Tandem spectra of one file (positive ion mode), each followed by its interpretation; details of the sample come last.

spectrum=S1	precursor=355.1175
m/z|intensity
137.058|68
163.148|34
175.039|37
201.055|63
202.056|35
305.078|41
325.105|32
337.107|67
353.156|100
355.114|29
Composition C20H19O6+; not identified further. Elutes at 2.8 min.

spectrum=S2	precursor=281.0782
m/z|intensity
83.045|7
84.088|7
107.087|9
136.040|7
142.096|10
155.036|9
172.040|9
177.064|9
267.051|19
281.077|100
Best ion formula, uncertain: C15H14NaO4+. A better scan would help confirm this. Elutes at 2.9 min.

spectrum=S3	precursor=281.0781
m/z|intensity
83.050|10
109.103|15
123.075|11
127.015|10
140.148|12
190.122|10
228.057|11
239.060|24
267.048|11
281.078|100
Best ion formula, uncertain: C15H14NaO4+. A better scan would help confirm this. Elutes at 3.0 min.

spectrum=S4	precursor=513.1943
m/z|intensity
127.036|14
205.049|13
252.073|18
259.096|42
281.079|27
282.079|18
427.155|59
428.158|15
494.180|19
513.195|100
Best ion formula, uncertain: C22H34NaO12+. Elutes at 3.0 min.

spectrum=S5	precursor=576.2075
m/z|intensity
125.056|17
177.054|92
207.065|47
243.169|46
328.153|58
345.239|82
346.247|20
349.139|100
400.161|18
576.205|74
Composition C28H34NO12+; not identified further. A better scan would help confirm this. Elutes at 3.1 min.

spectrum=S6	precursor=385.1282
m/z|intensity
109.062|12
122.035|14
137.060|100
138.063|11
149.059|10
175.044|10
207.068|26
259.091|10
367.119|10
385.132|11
Composition C21H21O7+; not identified further. A better scan would help confirm this. Estimated probability 0.95. Elutes at 3.1 min.
Annotated peaks: m/z 122.035 C7H6O2+•; m/z 137.060 C8H9O2+; m/z 149.059 C9H9O2+; m/z 385.132 C21H21O7+ (precursor)

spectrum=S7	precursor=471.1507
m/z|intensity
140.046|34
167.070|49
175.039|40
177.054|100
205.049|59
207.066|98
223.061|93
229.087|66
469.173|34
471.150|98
Best ion formula, uncertain: C21H27O12+. A better scan would help confirm this. Elutes at 3.1 min.

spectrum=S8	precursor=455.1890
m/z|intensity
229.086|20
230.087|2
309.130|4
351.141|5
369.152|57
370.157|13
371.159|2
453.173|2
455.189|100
Likely formula C20H32O10 ([M+Na]+, ion C20H32NaO10+). Estimated probability 0.85. Elutes at 3.1 min.
Annotated peaks: m/z 229.086 C14H13O3+; m/z 309.130 C14H22NaO6+; m/z 351.141 C16H24NaO7+; m/z 455.189 C20H32NaO10+ (precursor)

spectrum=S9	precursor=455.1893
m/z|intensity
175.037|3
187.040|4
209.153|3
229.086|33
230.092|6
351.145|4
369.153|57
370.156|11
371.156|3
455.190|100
Likely formula C20H32O10 ([M+Na]+, ion C20H32NaO10+). Estimated probability 0.84. Elutes at 3.1 min.
Annotated peaks: m/z 175.037 C8H8NaO3+; m/z 209.153 C13H21O2+; m/z 229.086 C14H13O3+; m/z 351.145 C18H23O7+; m/z 455.190 C20H32NaO10+ (precursor)

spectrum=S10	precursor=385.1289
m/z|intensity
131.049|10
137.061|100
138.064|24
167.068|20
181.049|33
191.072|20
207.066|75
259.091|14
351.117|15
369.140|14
Best ion formula, uncertain: C21H21O7+. A better scan would help confirm this. Elutes at 3.1 min.

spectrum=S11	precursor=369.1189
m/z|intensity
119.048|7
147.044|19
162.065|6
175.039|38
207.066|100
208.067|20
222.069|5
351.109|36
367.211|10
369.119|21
Likely formula C17H22O10 ([M+H-H2O]+, ion C17H21O9+). A better scan would help confirm this. Estimated probability 0.81. Elutes at 3.2 min.
Annotated peaks: m/z 119.048 C8H7O+; m/z 147.044 C9H7O2+; m/z 175.039 C10H7O3+; m/z 207.066 C11H11O4+

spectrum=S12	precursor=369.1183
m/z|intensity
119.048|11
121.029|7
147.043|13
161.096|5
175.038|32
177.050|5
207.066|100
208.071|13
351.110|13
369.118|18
Composition C17H21O9+; not identified further. A better scan would help confirm this. Elutes at 3.2 min.

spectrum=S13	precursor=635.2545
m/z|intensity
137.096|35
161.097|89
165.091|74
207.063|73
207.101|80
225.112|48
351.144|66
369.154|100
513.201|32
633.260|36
Best ion formula, uncertain: C28H43O16+. Estimated probability 0.65. Elutes at 3.2 min.
Annotated peaks: m/z 137.096 C9H13O+; m/z 165.091 C10H13O2+; m/z 207.101 C12H15O3+; m/z 225.112 C12H17O4+; m/z 351.144 C18H23O7+; m/z 369.154 C18H25O8+

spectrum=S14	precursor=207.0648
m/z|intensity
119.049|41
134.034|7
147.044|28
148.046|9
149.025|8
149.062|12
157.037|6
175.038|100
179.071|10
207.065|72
Composition C11H11O4+; not identified further. A better scan would help confirm this. Estimated probability 0.98. Elutes at 3.2 min.
Annotated peaks: m/z 119.049 C8H7O+; m/z 147.044 C9H7O2+; m/z 175.038 C10H7O3+; m/z 207.065 C11H11O4+ (precursor)

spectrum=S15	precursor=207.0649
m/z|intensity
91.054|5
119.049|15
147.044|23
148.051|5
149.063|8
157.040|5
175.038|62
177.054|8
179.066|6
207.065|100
Composition C11H11O4+; not identified further. A better scan would help confirm this. Estimated probability 0.98. Elutes at 3.2 min.
Annotated peaks: m/z 91.054 C7H7+; m/z 119.049 C8H7O+; m/z 147.044 C9H7O2+; m/z 175.038 C10H7O3+; m/z 177.054 C10H9O3+; m/z 207.065 C11H11O4+ (precursor)

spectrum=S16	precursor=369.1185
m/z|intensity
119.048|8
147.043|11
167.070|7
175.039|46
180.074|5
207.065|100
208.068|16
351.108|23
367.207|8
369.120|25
Tentatively Sinapoylhexoside, COc1cc(C=CC(=O)OC2OC(CO)C(O)C(O)C2O)cc(OC)c1O or a related isomer (C17H22O10, [M+H-H2O]+). Likely class: Cinnamic acids and derivatives. A better scan would help confirm this. Estimated probability 0.61. Elutes at 3.3 min.
Chance of each structure for C17H22O10 [M+H-H2O]+: 0.15 COc1cc(C=CC(=O)OCC(O)C(O)C(O)C(O)C=O)cc(OC)c1O; 0.09 COc1cc(C=CC(=O)OCC2OC(O)C(O)C(O)C2O)cc(OC)c1O; 0.09 Sinapoylhexoside, COc1cc(C=CC(=O)OC2OC(CO)C(O)C(O)C2O)cc(OC)c1O; 0.67 something else
Annotated peaks: m/z 119.048 C8H7O+; m/z 167.070 C9H11O3+; m/z 175.039 C10H7O3+; m/z 207.065 C11H11O4+; m/z 351.108 C17H19O8+; m/z 369.120 C17H21O9+ (precursor)

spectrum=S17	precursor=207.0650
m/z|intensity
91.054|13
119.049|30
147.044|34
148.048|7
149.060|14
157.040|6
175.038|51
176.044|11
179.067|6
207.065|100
Likely formula C11H10O4 ([M+H]+, ion C11H11O4+). A better scan would help confirm this. Estimated probability 0.70. Elutes at 3.3 min.
Annotated peaks: m/z 91.054 C7H7+; m/z 119.049 C8H7O+; m/z 147.044 C9H7O2+; m/z 149.060 C9H9O2+; m/z 175.038 C10H7O3+; m/z 207.065 C11H11O4+ (precursor)

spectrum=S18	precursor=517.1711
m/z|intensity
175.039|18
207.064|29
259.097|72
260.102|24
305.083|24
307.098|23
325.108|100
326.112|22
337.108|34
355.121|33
Best ion formula, uncertain: C26H29O11+. Elutes at 3.3 min.

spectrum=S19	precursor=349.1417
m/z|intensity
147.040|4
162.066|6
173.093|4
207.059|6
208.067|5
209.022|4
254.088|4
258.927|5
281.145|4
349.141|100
Best ion formula, uncertain: C20H22NaO4+. A better scan would help confirm this. Elutes at 3.4 min.

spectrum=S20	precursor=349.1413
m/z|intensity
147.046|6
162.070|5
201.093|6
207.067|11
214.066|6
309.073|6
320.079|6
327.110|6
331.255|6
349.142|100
Best ion formula, uncertain: C20H22NaO4+. A better scan would help confirm this. Elutes at 3.4 min.

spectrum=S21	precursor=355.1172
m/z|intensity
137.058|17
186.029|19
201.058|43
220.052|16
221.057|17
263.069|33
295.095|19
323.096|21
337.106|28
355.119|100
Likely formula C20H18O6 ([M+H]+, ion C20H19O6+). Elutes at 3.4 min.

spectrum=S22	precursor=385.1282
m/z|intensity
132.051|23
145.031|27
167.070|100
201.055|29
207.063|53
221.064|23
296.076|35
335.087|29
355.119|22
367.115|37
Likely formula C21H20O7 ([M+H]+, ion C21H21O7+). Some main peaks are unassigned, so the spectrum may be mixed. Elutes at 3.5 min.

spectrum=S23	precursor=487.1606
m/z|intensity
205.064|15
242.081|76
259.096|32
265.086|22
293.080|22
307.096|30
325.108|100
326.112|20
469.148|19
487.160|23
Composition C25H27O10+; not identified further. A better scan would help confirm this. Estimated probability 0.93. Elutes at 3.5 min.
Annotated peaks: m/z 205.064 C15H9O+; m/z 259.096 C15H15O4+; m/z 265.086 C17H13O3+; m/z 293.080 C18H13O4+; m/z 307.096 C19H15O4+; m/z 325.108 C19H17O5+; m/z 469.148 C25H25O9+; m/z 487.160 C25H27O10+ (precursor)

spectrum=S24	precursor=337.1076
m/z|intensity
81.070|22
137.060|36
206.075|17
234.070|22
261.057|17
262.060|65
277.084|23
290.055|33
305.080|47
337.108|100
Best ion formula, uncertain: C20H17O5+. Elutes at 3.5 min.

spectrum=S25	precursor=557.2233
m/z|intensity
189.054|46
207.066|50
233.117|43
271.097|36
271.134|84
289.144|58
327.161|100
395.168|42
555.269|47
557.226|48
Mass differences fit C12H20O10 to 233.117. No confident formula. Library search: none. Elutes at 3.6 min.

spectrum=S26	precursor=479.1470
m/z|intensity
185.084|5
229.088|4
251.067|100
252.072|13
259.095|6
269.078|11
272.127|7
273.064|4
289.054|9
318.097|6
Composition C28H24NaO6+; not identified further. A better scan would help confirm this. Estimated probability 0.97. Elutes at 3.6 min.
Annotated peaks: m/z 251.067 C14H12NaO3+; m/z 259.095 C15H15O4+; m/z 269.078 C14H14NaO4+

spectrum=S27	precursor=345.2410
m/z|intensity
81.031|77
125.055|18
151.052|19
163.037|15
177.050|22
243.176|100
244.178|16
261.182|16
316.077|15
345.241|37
Best ion formula, uncertain: C20H34NaO3+. A better scan would help confirm this. Elutes at 3.6 min.

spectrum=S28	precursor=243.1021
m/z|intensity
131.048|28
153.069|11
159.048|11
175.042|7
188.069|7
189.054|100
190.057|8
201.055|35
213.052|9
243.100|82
Composition C15H15O3+; not identified further. A better scan would help confirm this. Estimated probability 0.96. Elutes at 3.7 min.
Annotated peaks: m/z 131.048 C9H7O+; m/z 153.069 C12H9+; m/z 189.054 C11H9O3+; m/z 201.055 C12H9O3+; m/z 243.100 C15H15O3+ (precursor)

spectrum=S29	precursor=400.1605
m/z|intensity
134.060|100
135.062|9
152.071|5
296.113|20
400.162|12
Best ion formula, uncertain: C18H26NO9+. Estimated probability 0.58. Elutes at 3.7 min.
Chance of each structure for C18H25NO9 [M+H]+: 0.11 CNc1ccccc1C(=O)OCC1OC(OC(C)(C)C(=O)O)C(O)C(O)C1O (in silico); 0.89 something else
Annotated peaks: m/z 134.060 C8H8NO+; m/z 152.071 C8H10NO2+; m/z 296.113 C14H18NO6+; m/z 400.162 C18H26NO9+ (precursor)

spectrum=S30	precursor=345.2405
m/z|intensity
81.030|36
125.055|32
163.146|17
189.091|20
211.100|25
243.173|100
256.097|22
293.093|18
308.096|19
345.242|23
Best ion formula, uncertain: C20H34NaO3+. Some main peaks are unassigned, so the spectrum may be mixed. Elutes at 3.7 min.

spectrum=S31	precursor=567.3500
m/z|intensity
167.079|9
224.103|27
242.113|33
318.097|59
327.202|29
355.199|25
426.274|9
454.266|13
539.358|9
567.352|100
Likely formula C27H46N6O7 ([M+H]+, ion C27H47N6O7+). Likely class: Carboxylic acids and derivatives. Estimated probability 0.80. Elutes at 3.7 min.
Chance of each structure for C27H46N6O7 [M+H]+: 0.21 Cyclo(glycylleucylvalylleucylprolylseryl), CC(C)CC1N=C(O)C(C(C)C)N=C(O)C(CC(C)C)N=C(O)CN=C(O)C(CO)N=C(O)C2CCCN2C1=O; 0.79 something else
Annotated peaks: m/z 224.103 C10H14N3O3+; m/z 242.113 C10H16N3O4+; m/z 327.202 C15H27N4O4+; m/z 355.199 C18H29NO6+•; m/z 426.274 C25H36N3O3+; m/z 454.266 C21H36N5O6+; m/z 567.352 C27H47N6O7+ (precursor)

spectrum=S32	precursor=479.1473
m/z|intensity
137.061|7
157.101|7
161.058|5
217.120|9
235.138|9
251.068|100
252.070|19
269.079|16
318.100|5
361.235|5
Composition C28H24NaO6+; not identified further. A better scan would help confirm this. Estimated probability 0.95. Elutes at 3.8 min.
Annotated peaks: m/z 157.101 C12H13+; m/z 161.058 C10H9O2+; m/z 251.068 C14H12NaO3+; m/z 269.079 C16H13O4+

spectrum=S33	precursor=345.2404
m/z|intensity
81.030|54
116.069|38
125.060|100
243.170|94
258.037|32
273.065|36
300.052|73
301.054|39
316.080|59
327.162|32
Best ion formula, uncertain: C20H34NaO3+. Some main peaks are unassigned, so the spectrum may be mixed. Elutes at 3.8 min.

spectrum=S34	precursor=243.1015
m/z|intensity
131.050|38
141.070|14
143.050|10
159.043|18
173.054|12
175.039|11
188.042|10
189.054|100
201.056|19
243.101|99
Composition C15H15O3+; not identified further. A better scan would help confirm this. Estimated probability 0.96. Elutes at 3.8 min.
Annotated peaks: m/z 131.050 C9H7O+; m/z 141.070 C11H9+; m/z 159.043 C10H7O2+; m/z 175.039 C10H7O3+; m/z 189.054 C11H9O3+; m/z 243.101 C15H15O3+ (precursor)

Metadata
Sample origin: Citrus sinensis
Mass spectrometer: maXis 4G
Preparation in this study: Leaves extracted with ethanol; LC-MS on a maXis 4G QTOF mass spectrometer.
Method: maXis 4G LC-MS
Material: leaf
Extract: ethanol
Title: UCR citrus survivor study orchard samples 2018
